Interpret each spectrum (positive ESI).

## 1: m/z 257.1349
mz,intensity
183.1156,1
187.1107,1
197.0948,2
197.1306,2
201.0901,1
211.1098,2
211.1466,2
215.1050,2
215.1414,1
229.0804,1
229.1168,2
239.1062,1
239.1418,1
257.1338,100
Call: Best ion formula, uncertain: C11H22NaO5+. The call may need more than this one scan. Observed at 5.6 min.

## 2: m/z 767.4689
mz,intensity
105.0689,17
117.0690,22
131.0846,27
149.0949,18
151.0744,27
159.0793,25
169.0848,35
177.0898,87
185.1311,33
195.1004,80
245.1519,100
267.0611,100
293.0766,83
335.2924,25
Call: Small ions: 169.0848 C9H13O3+, 151.0744 C9H11O2+, 149.0949 C10H13O+, 131.0846 C10H11+, 117.0690 C9H9+, 105.0689 C8H9+. Observed at 6.0 min.

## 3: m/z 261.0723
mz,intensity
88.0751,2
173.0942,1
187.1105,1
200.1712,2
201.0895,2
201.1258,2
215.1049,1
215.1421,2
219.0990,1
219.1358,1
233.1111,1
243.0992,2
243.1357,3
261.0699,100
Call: Small ions: 88.0751 C4H10NO+. Observed at 6.6 min.

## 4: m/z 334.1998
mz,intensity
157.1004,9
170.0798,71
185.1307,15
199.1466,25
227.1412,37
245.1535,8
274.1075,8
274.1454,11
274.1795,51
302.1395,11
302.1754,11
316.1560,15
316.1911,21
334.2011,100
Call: Small ions: 170.0798 C8H12NO3+, 157.1004 C12H13+. Observed at 6.6 min.

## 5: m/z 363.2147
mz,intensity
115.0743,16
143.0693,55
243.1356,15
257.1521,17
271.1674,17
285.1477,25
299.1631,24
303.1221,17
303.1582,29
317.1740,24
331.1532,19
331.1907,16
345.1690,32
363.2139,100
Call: Best ion formula, uncertain: C21H31O5+. Observed at 6.9 min.

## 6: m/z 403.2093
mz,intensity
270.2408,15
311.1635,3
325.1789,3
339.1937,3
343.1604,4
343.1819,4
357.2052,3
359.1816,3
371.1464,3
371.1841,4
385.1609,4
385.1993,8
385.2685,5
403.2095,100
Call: No confident match or formula. Observed at 7.2 min.

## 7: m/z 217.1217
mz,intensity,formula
97.0276,8,C5H5O2+
107.0846,2,C8H11+
123.0433,3,C7H7O2+
133.1003,7,C10H13+
147.1158,3,C11H15+
157.1002,3,C12H13+
171.1158,4,C13H15+
174.0666,3,C11H10O2+•
175.0742,3,C11H11O2+
175.1107,3,C12H15O+
189.0897,2,C12H13O2+
189.1259,3,C13H17O+
199.1106,4,C14H15O+
217.1206,100,C14H17O2+ (precursor)
Call: Composition C14H17O2+; not identified further. A better scan would help confirm this. Confidence 0.97. Observed at 8.5 min.

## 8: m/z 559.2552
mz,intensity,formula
93.0697,68,C7H9+
105.0697,65,C8H9+
107.0854,77,C8H11+
109.0284,71,C6H5O2+
111.0438,66,C6H7O2+
119.0853,73,C9H11+
121.1008,68,C9H13+
127.0387,68,C6H7O3+
133.1009,66,C10H13+
161.1315,92,C12H17+
191.0011,70,C2H7O10+
241.1957,79,
259.2039,100,C18H27O+
333.2418,80,
Call: Best ion formula, uncertain: C27H43O10S+. Confidence 0.54. Observed at 8.6 min.

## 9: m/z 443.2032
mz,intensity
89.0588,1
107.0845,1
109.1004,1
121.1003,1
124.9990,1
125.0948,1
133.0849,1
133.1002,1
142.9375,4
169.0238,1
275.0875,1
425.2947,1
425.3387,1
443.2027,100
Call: Small ions: 133.1002 C10H13+, 133.0849 C6H13O3+, 125.0948 C8H13O+, 121.1003 C9H13+, 109.1004 C8H13+, 107.0845 C8H11+, 89.0588 C4H9O2+. Observed at 10.3 min.

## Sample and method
Source given for the study: environmental samples
Instrument: LTQ Orbitrap Elite
Study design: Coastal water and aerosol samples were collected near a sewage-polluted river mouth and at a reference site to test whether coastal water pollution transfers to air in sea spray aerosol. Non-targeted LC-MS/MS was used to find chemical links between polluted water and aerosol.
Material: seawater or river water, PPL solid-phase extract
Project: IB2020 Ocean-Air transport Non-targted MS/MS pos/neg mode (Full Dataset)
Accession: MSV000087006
